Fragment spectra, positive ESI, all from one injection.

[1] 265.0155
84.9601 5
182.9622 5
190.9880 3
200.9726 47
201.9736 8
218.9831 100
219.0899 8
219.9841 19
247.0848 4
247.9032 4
Likely inorganic or metal-containing ion. RT = 68 s

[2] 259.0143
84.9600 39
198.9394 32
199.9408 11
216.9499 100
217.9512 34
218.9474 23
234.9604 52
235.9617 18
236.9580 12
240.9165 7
Likely inorganic or metal-containing ion. RT = 68 s

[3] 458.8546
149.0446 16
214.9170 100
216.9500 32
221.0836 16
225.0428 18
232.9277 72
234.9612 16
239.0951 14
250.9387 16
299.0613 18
Likely inorganic or metal-containing ion. RT = 68 s

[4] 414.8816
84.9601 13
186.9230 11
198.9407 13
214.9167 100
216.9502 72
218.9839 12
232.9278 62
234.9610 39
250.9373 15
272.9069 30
Likely inorganic or metal-containing ion. RT = 68 s

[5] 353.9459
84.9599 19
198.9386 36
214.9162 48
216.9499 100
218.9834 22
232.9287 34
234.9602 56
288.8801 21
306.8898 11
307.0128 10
Likely inorganic or metal-containing ion. RT = 68 s

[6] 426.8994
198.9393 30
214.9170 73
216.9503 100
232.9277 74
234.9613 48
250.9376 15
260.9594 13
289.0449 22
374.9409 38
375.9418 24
Likely inorganic or metal-containing ion. RT = 69 s

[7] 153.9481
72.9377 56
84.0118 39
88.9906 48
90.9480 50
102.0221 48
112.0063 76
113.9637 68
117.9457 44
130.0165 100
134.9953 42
Likely inorganic or metal-containing ion. A better scan would help confirm this. RT = 69 s

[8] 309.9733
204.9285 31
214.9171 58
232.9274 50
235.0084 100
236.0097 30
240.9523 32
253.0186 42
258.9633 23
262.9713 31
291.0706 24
Likely inorganic or metal-containing ion. A better scan would help confirm this. RT = 69 s

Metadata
Organisms in the study include: Bacteria, Fungi
Mass spectrometer: Q Exactive Plus
Material: building material coupon swab
Setting: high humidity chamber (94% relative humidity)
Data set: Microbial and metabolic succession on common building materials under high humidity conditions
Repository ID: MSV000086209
